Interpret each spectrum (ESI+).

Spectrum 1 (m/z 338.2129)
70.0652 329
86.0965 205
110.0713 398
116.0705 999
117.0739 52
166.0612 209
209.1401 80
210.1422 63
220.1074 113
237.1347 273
Fragments with one fitting formula: 116.0705 C5H10NO2+, 110.0713 C5H8N3+, 86.0965 C5H12N+, 70.0652 C4H8N+. Commonly read as 110.0713 (histidine immonium), 86.0965 (leucine or isoleucine immonium), 70.0652 (proline immonium), though other structures fit. No confident formula. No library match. RT = 4.8 min

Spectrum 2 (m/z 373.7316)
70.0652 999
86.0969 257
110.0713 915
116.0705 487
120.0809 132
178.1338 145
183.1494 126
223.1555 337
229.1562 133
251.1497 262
Fragments with one fitting formula: 116.0705 C5H10NO2+, 110.0713 C5H8N3+, 86.0969 C5H12N+, 70.0652 C4H8N+. Commonly read as 110.0713 (histidine immonium), 86.0969 (leucine or isoleucine immonium), 70.0652 (proline immonium), though other structures fit. No confident formula. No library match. RT = 4.9 min

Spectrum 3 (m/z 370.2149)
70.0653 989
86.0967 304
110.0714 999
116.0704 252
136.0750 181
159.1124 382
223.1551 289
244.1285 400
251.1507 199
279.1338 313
Fragments with one fitting formula: 116.0704 C5H10NO2+, 110.0714 C5H8N3+, 86.0967 C5H12N+, 70.0653 C4H8N+. Commonly read as 110.0714 (histidine immonium), 86.0967 (leucine or isoleucine immonium), 70.0653 (proline immonium), though other structures fit. Tentative formulas, best first: C18H32N3O3S+, score 0.16. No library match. RT = 4.7 min

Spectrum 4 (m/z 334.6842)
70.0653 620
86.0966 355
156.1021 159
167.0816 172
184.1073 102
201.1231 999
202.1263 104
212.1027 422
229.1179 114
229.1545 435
Fragments with one fitting formula: 86.0966 C5H12N+, 70.0653 C4H8N+. Commonly read as 86.0966 (leucine or isoleucine immonium), 70.0653 (proline immonium), though other structures fit. No confident formula. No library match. RT = 4.8 min

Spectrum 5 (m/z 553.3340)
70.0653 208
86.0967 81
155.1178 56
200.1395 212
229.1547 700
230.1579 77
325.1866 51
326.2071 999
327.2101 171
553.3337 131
Tentatively CCC(C)C(NC(=O)C(N)CC(N)=O)C(=O)N1CCCC1C(=O)N1CCCC1C(=O)NC(CC(C)C)C(=O)O or a related isomer (C26H44N6O7, [M+H]+). Likely class: Polypeptides. RT = 4.7 min.
Assigned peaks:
70.0653 C4H8N+
86.0967 C5H12N+
155.1178 C8H15N2O+
200.1395 C9H18N3O2+
325.1866 C15H25N4O4+
326.2071 C16H28N3O4+
553.3337 C26H45N6O7+ precursor
Possible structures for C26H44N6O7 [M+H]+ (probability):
CCC(C)C(NC(=O)C(N)CC(N)=O)C(=O)N1CCCC1C(=O)N1CCCC1C(=O)NC(CC(C)C)C(=O)O: 30%
CCC(C)C(NC(=O)C1CCCN1C(=O)C1CCCN1C(=O)C(NC(=O)C(N)CC(N)=O)C(C)CC)C(=O)O (in silico): 10%
none of these: 60%

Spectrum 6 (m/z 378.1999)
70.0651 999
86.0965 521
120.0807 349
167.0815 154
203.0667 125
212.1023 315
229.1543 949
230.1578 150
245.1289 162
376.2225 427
Fragments with one fitting formula: 167.0815 C8H11N2O2+, 86.0965 C5H12N+, 70.0651 C4H8N+. Commonly read as 86.0965 (leucine or isoleucine immonium), 70.0651 (proline immonium), though other structures fit. No confident formula. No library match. RT = 4.7 min

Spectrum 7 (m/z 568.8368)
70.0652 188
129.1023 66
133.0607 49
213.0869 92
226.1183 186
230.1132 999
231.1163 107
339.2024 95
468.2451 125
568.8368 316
Fragments with one fitting formula: 129.1023 C6H13N2O+, 70.0652 C4H8N+. Commonly read as 70.0652 (proline immonium), though other structures fit. No confident formula. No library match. RT = 4.8 min

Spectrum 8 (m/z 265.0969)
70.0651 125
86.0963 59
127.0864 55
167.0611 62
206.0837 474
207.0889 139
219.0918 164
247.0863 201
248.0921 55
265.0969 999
[M+H]+ of C16H12N2O2, probably Perlolyrine, OCc1ccc(-c2nccc3c2[nH]c2ccccc23)o1. RT = 4.8 min.
Assigned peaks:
167.0611 C11H7N2+ from *c1nccc2c1[nH]c1ccccc12
206.0837 C14H10N2+•
219.0918 C15H11N2+ (CH2O2 lost)
247.0863 C16H11N2O+ (H2O lost)
265.0969 C16H13N2O2+ precursor
Possible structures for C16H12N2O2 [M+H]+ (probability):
Perlolyrine, OCc1ccc(-c2nccc3c2[nH]c2ccccc23)o1: 71%
none of these: 29%

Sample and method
Mass spectrometer: impact II
Preparation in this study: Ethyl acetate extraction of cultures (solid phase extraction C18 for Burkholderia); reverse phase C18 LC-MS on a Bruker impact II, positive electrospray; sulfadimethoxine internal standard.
Medium: LB
Material: LB culture medium
Run type: medium control
Keywords: microbeMAAST, Burkholderia, Virbrio
Accession: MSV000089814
